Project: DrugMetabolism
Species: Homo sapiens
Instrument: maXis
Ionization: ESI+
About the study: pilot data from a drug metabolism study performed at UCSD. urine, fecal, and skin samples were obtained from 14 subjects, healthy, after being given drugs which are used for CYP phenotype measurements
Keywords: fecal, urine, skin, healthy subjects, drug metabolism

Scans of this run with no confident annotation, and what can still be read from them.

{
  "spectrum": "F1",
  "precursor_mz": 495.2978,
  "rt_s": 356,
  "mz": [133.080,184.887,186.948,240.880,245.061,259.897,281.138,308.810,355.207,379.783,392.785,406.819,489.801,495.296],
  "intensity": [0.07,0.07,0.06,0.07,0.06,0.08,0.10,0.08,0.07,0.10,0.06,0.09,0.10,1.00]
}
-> The ion is C29H45NaO3P+. This ion alone may not settle the call.

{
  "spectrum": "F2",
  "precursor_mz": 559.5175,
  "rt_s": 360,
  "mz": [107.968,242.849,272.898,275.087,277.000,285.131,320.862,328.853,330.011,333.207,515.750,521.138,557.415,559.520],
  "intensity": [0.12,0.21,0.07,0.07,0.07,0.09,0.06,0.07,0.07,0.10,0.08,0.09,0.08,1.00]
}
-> The ion is C34H68N2NaO2+. This ion alone may not settle the call.

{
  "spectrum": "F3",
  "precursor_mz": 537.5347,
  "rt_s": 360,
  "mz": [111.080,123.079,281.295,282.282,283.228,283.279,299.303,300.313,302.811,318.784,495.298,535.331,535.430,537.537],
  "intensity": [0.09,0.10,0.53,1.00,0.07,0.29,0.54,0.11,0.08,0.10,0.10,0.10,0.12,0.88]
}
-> Tentative composition C34H69N2O2+.

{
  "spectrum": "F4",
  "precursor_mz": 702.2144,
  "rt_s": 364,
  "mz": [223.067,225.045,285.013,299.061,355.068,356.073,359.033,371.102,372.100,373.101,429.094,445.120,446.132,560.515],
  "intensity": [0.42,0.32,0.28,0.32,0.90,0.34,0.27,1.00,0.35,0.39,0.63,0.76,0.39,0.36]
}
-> Likely siloxane background ion. A better scan would help confirm this.

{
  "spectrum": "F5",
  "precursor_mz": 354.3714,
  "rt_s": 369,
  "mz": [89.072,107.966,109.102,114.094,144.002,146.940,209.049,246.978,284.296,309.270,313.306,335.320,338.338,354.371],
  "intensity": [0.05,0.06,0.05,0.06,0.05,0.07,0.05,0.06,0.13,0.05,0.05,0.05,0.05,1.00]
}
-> Tentative composition C23H48NO+. A better scan would help confirm this.

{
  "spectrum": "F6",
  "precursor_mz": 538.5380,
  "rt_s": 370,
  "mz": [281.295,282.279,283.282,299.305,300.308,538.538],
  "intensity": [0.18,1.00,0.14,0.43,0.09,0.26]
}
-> Tentatively N-[2-(hexadecanoylamino)ethyl]hexadecanamide, CCCCCCCCCCCCCCCC(=O)NCCNC(=O)CCCCCCCCCCCCCCC or a related isomer (C34H68N2O2, [M+H]+). What was isolated is the M+1 isotope of that ion.

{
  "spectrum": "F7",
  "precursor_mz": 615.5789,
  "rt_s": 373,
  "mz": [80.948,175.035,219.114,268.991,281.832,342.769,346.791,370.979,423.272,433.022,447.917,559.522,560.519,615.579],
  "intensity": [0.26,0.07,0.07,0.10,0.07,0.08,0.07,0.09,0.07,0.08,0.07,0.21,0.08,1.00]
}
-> The ion is C38H76N2NaO2+. This ion alone may not settle the call.

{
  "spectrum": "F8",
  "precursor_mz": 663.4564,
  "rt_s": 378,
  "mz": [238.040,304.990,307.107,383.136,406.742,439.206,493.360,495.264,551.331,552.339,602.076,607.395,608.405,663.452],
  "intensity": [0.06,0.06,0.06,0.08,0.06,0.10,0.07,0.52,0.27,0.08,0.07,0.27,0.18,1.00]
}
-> Precursor loses C4H8 to 607.395. Fragment formulas: 551.331 C34H48O4P+, 495.264 C30H40O4P+. Tentatively Tris(2,4-di-tert-butylphenyl)phosphate, CC(C)(C)c1ccc(OP(=O)(Oc2ccc(C(C)(C)C)cc2C(C)(C)C)Oc2ccc(C(C)(C)C)cc2C(C)(C)C)c(C(C)(C)C)c1 or a related isomer (C42H63O4P, [M+H]+).
Chance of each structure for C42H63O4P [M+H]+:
  Tris(2,4-di-tert-butylphenyl)phosphate, CC(C)(C)c1ccc(OP(=O)(Oc2ccc(C(C)(C)C)cc2C(C)(C)C)Oc2ccc(C(C)(C)C)cc2C(C)(C)C)c(C(C)(C)C)c1 0.43
  tris(2,6-ditert-butylphenyl) phosphate, CC(C)(C)c1cccc(C(C)(C)C)c1OP(=O)(Oc1c(C(C)(C)C)cccc1C(C)(C)C)Oc1c(C(C)(C)C)cccc1C(C)(C)C 0.05
  other 0.52

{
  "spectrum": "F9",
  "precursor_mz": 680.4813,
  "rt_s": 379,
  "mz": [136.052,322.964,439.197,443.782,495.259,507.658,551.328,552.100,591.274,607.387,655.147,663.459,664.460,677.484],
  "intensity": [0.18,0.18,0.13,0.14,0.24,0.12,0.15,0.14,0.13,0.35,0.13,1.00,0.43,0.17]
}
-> Tentative composition C42H67NO4P+.

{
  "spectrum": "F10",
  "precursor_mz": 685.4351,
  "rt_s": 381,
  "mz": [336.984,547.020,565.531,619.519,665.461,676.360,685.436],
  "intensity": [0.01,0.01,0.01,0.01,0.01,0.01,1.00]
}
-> The ion is C42H63NaO4P+. This ion alone may not settle the call.

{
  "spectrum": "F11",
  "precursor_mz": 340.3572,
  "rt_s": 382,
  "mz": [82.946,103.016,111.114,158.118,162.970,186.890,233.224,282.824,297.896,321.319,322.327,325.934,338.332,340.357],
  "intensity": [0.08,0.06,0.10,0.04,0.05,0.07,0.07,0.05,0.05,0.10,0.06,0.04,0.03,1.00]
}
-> Tentative composition C22H46NO+. A better scan would help confirm this.

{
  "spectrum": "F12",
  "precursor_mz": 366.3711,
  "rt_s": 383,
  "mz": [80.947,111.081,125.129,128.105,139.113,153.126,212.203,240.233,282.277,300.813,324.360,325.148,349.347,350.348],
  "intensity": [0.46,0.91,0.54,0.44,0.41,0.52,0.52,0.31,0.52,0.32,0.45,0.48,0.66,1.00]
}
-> Precursor loses C2H2O to 324.360. By mass alone: 139.113 C9H15O+. No formula scored well. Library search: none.

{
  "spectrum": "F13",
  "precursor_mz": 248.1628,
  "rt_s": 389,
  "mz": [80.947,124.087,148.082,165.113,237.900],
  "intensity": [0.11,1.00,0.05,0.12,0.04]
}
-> Candidate ion formulas, none certain: C15H22NO2+ (63% of fragment height). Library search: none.

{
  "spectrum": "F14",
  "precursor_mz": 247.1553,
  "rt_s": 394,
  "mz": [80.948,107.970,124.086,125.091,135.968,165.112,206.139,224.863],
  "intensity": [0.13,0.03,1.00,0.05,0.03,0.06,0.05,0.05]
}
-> Candidate ion formulas, none certain: C13H19N4O+ (56% of fragment height). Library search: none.

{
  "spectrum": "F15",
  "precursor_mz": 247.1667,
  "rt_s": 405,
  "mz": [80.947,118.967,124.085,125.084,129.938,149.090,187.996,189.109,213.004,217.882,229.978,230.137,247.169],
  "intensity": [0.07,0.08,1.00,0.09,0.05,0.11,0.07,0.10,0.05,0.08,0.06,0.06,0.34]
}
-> Tentative composition C12H19N6+. A better scan would help confirm this.
